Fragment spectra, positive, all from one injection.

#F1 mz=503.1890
**major** 137.060 [C8H9O2+]
**moderate** 175.074 [C11H11O2+]; 199.076 [C13H11O2+]; 251.103; 279.101 [C18H15O3+]; 291.091; 292.110; 311.129 [C19H19O4+]; 312.133
**minor** 187.074 [C12H11O2+]
Interpretation: Likely Dehydrodiconiferyl alcohol 4-O-beta-D-glucopyranoside, COc1cc(C2Oc3c(OC)cc(C=CCO)cc3C2CO)ccc1OC1OC(CO)C(O)C(O)C1O or a close isomer (C26H32O11, [M+H-H2O]+). RT 339 s.
Possible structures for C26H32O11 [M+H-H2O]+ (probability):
- 0.13 Dehydrodiconiferyl alcohol 4-O-beta-D-glucopyranoside, COc1cc(C2Oc3c(OC)cc(C=CCO)cc3C2CO)ccc1OC1OC(CO)C(O)C(O)C1O
- 0.87 something else

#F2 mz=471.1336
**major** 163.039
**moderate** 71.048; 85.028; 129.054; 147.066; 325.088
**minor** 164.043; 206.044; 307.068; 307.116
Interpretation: Reads as metal adduct ion. RT 353 s.

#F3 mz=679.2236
**major** 177.053 [C10H9O3+]
**moderate** 137.058 [C8H9O2+]; 311.123; 339.106 [C16H19O8+]
**minor** 279.094; 291.094 [C8H19O11+]; 311.280; 321.104 [C9H21O12+]; 321.157 [C14H25O8+]; 323.132 [C13H23O9+]
Interpretation: Tentative composition C32H39O16+. This scan alone may not settle the call. RT 503 s.

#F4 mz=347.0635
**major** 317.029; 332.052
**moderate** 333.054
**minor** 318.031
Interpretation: Reads as metal adduct ion. This scan alone may not settle the call. RT 520 s.

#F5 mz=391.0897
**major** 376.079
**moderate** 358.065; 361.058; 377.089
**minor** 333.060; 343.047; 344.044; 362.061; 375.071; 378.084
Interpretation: Reads as metal adduct ion. RT 606 s.

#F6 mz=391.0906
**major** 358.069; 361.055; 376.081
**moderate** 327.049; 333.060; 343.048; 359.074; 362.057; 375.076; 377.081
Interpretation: Reads as metal adduct ion. RT 641 s.

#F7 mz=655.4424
**major** 127.112 [C8H15O+]; 273.222 [C19H29O+]; 301.217 [C20H29O2+]
**moderate** 109.103; 145.099; 255.211 [C19H27+]; 283.203 [C20H27O+]; 302.215; 319.238; 321.243 [C20H33O3+]
Interpretation: Tentative composition C36H63O10+. RT 650 s.
Possible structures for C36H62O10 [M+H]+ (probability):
- 0.38 CC(CCC(O)C(C)(C)O)C1C(O)CC2(C)C3CC(O)C4C(C)(C)C(OC5OC(CO)C(O)C(O)C5O)CCC45CC35CCC12C
- 0.62 something else

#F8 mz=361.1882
**major** 233.116 [C14H17O3+]
**moderate** 131.085 [C10H11+]; 159.116 [C12H15+]; 187.112 [C13H15O+]; 205.087; 215.106 [C14H15O2+]; 234.120
**minor** 117.070 [C9H9+]; 283.168; 329.172
Interpretation: Tentative composition C17H29O8+. The call may need more than this one scan. RT 776 s.

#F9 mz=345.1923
**major** 131.085 [C10H11+]; 145.100; 173.132 [C13H17+]
**moderate** 93.073; 105.069 [C8H9+]; 117.070 [C9H9+]; 174.139; 177.089 [C11H13O2+]; 219.139 [C14H19O2+]; 267.172
Interpretation: Tentative composition C17H29O7+. The call may need more than this one scan. RT 805 s.
Possible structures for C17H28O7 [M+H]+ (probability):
- 0.07 C=CCOCC(COCC1CO1)(COCC1CO1)COCC1CO1
- 0.03 C=CCOCCOCC1OC2OC(C)(C)OC2C2OC(C)(C)OC12
- 0.90 something else

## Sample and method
Source: Eremophila incisa
Acquired on: micrOTOF-Q II
Preparation in this study: Leaf material extracted (weight normalised), 50% acetonitrile extract, LC-MS/MS on micrOTOF-Q II, used for feature-based molecular networking.
This injection: material: leaf extract; phylogenetic clade: h12; setting: eremean
Project: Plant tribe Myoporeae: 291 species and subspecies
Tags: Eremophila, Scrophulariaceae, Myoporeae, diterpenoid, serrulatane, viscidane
